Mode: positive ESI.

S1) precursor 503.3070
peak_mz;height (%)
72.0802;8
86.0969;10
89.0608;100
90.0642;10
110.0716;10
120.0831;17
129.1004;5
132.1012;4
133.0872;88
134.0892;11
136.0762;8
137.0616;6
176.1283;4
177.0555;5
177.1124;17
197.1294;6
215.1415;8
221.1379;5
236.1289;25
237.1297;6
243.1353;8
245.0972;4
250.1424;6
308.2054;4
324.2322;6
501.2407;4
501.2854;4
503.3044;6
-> Fragments with one fitting formula: 89.0608 C4H9O2+, 86.0969 C5H12N+, 72.0802 C4H10N+. Possible markers: 89.0608 (polyethylene glycol unit). Elutes at 3.2 min.

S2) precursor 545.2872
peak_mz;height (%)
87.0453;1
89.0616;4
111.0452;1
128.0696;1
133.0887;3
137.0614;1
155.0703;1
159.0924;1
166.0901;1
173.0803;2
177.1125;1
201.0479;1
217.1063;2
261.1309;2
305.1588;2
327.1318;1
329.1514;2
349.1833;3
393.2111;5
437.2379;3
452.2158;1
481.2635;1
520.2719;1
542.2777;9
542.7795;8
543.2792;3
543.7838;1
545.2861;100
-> Fragments with one fitting formula: 89.0616 C4H9O2+, 87.0453 C4H7O2+. Possible markers: 89.0616 (polyethylene glycol unit). Elutes at 3.7 min.

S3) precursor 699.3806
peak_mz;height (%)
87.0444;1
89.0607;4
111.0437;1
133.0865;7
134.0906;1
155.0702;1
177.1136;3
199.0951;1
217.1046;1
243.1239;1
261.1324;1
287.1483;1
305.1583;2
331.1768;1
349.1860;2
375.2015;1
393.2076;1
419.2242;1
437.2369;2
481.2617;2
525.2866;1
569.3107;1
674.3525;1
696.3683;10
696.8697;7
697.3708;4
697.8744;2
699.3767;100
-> Fragments with one fitting formula: 89.0607 C4H9O2+, 87.0444 C4H7O2+. Possible markers: 89.0607 (polyethylene glycol unit). Elutes at 3.9 min.

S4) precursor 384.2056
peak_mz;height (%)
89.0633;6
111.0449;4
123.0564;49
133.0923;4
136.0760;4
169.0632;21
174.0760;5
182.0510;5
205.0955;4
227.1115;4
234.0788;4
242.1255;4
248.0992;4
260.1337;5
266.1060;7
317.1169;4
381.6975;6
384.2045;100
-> [M+Na]+ of C23H27N3O; best candidate, uncertain: Prenoxdiazine, c1ccc(C(Cc2noc(CCN3CCCCC3)n2)c2ccccc2)cc1. This scan alone may not settle the call. Elutes at 3.6 min.
Chance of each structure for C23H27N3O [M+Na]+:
  58% Prenoxdiazine, c1ccc(C(Cc2noc(CCN3CCCCC3)n2)c2ccccc2)cc1
  42% something else

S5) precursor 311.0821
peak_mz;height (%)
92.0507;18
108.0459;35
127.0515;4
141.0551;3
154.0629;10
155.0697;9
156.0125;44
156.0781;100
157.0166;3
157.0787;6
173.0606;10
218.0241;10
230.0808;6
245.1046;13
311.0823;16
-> [M+H]+ of C12H14N4O4S, probably Sulfadimethoxine, COc1cc(NS(=O)(=O)c2ccc(N)cc2)nc(OC)n1. Likely class: Benzene and substituted derivatives. Elutes at 3.8 min.
Chance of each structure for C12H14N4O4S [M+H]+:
  79% Sulfadimethoxine, COc1cc(NS(=O)(=O)c2ccc(N)cc2)nc(OC)n1
  9% sulphamoprine, COc1cc(OC)nc(NS(=O)(=O)c2ccc(N)cc2)n1
  5% Sulfadoxine, COc1ncnc(NS(=O)(=O)c2ccc(N)cc2)c1OC
  7% something else

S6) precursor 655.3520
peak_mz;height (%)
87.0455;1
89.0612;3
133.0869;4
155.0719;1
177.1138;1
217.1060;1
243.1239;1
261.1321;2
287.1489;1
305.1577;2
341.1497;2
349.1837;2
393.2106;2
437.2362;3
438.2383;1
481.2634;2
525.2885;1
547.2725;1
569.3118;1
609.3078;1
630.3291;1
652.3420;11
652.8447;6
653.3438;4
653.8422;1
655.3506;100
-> Fragments with one fitting formula: 89.0612 C4H9O2+, 87.0455 C4H7O2+. Possible markers: 89.0612 (polyethylene glycol unit). Elutes at 3.9 min.

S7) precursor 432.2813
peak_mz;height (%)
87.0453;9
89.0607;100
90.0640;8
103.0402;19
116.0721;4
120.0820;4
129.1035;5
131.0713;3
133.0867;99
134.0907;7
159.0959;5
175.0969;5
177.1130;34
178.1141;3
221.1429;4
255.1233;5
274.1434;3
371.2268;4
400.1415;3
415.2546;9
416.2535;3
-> [M+NH4]+ of C18H38O10, probably Nonaethylene glycol, OCCOCCOCCOCCOCCOCCOCCOCCOCCO. Likely class: Organooxygen compounds. Elutes at 3.0 min.
Chance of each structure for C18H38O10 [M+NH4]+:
  84% Nonaethylene glycol, OCCOCCOCCOCCOCCOCCOCCOCCOCCO
  16% something else

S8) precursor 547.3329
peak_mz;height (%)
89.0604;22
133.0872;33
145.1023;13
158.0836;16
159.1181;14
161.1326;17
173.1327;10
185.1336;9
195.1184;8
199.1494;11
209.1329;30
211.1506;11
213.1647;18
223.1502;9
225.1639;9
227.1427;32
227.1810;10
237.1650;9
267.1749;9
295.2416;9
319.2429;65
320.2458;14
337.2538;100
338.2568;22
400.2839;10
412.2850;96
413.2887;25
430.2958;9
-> Composition C24H51O13+; not identified further. This scan alone may not settle the call. Elutes at 3.3 min.

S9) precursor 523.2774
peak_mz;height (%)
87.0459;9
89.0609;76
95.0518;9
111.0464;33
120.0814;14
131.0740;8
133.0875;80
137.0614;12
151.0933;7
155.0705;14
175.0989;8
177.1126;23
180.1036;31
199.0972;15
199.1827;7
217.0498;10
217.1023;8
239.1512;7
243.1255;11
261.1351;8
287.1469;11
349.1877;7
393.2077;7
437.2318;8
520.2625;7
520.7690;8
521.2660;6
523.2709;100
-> Fragments with one fitting formula: 111.0464 C6H7O2+, 89.0609 C4H9O2+, 87.0459 C4H7O2+. Possible markers: 89.0609 (polyethylene glycol unit). Elutes at 3.7 min.

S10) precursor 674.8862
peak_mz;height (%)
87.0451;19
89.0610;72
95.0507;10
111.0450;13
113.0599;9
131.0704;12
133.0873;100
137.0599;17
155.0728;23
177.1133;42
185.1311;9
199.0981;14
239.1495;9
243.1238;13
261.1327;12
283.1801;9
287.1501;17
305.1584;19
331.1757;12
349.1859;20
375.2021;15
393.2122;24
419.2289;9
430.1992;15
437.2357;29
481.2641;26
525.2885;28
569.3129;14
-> Fragments with one fitting formula: 89.0610 C4H9O2+, 87.0451 C4H7O2+. Possible markers: 89.0610 (polyethylene glycol unit). Elutes at 3.9 min.

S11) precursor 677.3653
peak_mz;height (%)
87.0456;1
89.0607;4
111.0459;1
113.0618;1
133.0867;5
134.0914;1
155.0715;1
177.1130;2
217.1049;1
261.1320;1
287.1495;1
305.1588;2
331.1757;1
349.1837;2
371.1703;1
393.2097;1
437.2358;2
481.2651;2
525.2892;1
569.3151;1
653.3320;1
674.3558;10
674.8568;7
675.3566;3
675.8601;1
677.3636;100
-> Fragments with one fitting formula: 111.0459 C6H7O2+, 89.0607 C4H9O2+, 87.0456 C4H7O2+. Possible markers: 89.0607 (polyethylene glycol unit). Elutes at 3.9 min.

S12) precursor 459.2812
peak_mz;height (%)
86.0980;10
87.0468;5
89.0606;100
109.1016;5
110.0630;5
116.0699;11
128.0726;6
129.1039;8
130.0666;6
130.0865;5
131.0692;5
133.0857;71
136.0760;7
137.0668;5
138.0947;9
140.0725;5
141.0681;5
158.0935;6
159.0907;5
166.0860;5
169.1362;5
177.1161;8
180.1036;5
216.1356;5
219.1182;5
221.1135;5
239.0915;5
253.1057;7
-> [M+H]+ of C20H42O11, probably decaethylene glycol, OCCOCCOCCOCCOCCOCCOCCOCCOCCOCCO. Likely class: Organooxygen compounds. Elutes at 3.1 min.
Chance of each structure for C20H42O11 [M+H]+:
  81% decaethylene glycol, OCCOCCOCCOCCOCCOCCOCCOCCOCCOCCO
  19% something else

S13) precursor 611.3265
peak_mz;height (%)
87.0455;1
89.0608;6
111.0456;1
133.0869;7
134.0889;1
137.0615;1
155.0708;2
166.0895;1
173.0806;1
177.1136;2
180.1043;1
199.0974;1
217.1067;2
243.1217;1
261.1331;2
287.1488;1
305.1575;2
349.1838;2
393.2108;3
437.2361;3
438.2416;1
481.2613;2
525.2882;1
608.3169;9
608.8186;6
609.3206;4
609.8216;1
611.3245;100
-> Fragments with one fitting formula: 89.0608 C4H9O2+, 87.0455 C4H7O2+. Possible markers: 89.0608 (polyethylene glycol unit). Elutes at 3.8 min.

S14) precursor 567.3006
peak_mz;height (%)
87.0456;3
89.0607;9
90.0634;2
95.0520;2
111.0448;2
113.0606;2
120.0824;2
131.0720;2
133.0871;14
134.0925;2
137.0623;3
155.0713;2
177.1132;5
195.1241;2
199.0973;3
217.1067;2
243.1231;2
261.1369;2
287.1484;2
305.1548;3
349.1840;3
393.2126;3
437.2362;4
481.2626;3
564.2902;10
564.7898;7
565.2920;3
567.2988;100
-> Fragments with one fitting formula: 120.0824 C8H10N+, 89.0607 C4H9O2+, 87.0456 C4H7O2+. Possible markers: 89.0607 (polyethylene glycol unit). Elutes at 3.7 min.

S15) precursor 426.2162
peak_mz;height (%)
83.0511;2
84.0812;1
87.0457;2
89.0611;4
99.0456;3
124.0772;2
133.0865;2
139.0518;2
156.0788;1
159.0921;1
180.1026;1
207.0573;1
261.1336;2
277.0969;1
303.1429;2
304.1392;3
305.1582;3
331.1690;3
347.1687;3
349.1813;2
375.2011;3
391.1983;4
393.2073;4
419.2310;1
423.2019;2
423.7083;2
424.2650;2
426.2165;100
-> Ion C22H28N5O4+, likely [M+H]+ of C22H27N5O4; structure open. This scan alone may not settle the call. Elutes at 3.6 min.

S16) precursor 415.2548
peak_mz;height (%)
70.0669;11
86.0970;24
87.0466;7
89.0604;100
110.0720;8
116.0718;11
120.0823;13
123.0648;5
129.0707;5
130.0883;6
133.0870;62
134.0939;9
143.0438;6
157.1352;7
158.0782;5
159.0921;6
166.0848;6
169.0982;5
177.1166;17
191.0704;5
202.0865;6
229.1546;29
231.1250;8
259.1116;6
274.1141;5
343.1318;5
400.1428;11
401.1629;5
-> Fragments with one fitting formula: 120.0823 C8H10N+, 89.0604 C4H9O2+, 86.0970 C5H12N+. Possible markers: 89.0604 (polyethylene glycol unit), 86.0970 (leucine or isoleucine immonium). Elutes at 3.0 min.

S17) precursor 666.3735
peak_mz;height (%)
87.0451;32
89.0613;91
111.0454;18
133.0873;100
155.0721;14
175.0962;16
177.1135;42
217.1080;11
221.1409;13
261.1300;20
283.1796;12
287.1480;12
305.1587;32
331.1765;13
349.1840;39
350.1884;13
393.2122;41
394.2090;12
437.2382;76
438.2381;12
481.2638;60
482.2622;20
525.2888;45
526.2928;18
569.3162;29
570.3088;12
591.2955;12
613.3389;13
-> Fragments with one fitting formula: 89.0613 C4H9O2+, 87.0451 C4H7O2+. Possible markers: 89.0613 (polyethylene glycol unit). Elutes at 3.9 min.

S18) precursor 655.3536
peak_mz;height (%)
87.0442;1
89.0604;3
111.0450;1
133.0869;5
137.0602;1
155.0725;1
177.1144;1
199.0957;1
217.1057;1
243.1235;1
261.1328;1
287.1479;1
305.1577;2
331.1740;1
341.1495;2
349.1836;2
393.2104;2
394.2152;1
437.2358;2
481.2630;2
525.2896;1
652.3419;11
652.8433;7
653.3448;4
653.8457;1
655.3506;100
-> Fragments with one fitting formula: 89.0604 C4H9O2+, 87.0442 C4H7O2+. Possible markers: 89.0604 (polyethylene glycol unit). Elutes at 3.9 min.

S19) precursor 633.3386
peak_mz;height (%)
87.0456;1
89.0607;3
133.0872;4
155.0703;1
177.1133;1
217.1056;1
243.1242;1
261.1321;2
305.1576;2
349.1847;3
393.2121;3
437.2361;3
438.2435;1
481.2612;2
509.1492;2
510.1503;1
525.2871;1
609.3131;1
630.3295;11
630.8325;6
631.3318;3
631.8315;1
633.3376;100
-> Fragments with one fitting formula: 89.0607 C4H9O2+, 87.0456 C4H7O2+. Possible markers: 89.0607 (polyethylene glycol unit). Elutes at 3.8 min.

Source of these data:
Sample origin: Homo sapiens
MS platform: maXis
Preparation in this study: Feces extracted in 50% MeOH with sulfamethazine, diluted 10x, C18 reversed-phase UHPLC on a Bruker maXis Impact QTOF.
Treatment: no buffer
Material: feces
Clinical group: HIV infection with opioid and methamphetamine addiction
Method: C18 RP-UHPLC, Bruker maXis Impact
Extract: 50% methanol
Project: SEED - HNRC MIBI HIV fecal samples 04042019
